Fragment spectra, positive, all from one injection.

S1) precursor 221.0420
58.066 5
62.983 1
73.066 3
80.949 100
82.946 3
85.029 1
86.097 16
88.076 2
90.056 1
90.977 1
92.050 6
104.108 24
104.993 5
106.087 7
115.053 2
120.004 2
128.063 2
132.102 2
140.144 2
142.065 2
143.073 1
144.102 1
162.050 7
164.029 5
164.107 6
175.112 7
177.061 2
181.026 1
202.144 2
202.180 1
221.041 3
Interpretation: Not annotated. Elutes at 0.7 min.

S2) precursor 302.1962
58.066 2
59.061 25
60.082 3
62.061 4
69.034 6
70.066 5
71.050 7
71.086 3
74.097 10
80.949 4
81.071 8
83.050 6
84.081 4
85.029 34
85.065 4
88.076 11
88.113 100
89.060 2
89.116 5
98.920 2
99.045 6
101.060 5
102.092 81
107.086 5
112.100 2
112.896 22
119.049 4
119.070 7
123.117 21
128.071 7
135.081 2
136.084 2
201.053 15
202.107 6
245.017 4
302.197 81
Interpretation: Best ion formula, uncertain: C15H28NO5+. Estimated probability 0.50. Elutes at 0.7 min.
Annotated peaks: m/z 302.197 C15H28NO5+ precursor | m/z 128.071 C6H10NO2+ | m/z 123.117 C9H15+ | m/z 119.070 C5H11O3+ | m/z 107.086 C8H11+ | m/z 102.092 C5H12NO+ | m/z 101.060 C5H9O2+ | m/z 99.045 C5H7O2+ | m/z 88.113 C5H14N+ | m/z 88.076 C4H10NO+ | m/z 85.065 C5H9O+ | m/z 85.029 C4H5O2+ | m/z 83.050 C5H7O+ | m/z 81.071 C6H9+ | m/z 74.097 C4H12N+ | m/z 71.050 C4H7O+ | m/z 70.066 C4H8N+ | m/z 69.034 C4H5O+
Possible structures for C15H27NO5 [M+H]+ (probability): CC1(C)CC(OC(=O)CCC(=O)O)CC(C)(C)N1CCO, p=10% | not listed, p=90%

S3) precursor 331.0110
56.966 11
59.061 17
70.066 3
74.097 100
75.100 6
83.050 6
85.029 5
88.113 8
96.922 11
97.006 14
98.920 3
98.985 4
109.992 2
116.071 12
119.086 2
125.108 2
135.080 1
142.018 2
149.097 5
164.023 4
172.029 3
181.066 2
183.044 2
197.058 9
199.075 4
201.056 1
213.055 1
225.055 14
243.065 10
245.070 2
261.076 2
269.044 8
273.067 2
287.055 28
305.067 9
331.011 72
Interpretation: Best ion formula, uncertain: C7H18KO8P2+. Another ion of the same compound would help confirm this. Much of the strong signal is not assigned to this ion. Elutes at 0.7 min.

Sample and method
Sample origin: Homo sapiens
Extract: chloroform/methanol (2:1)
Material: plasma
Project: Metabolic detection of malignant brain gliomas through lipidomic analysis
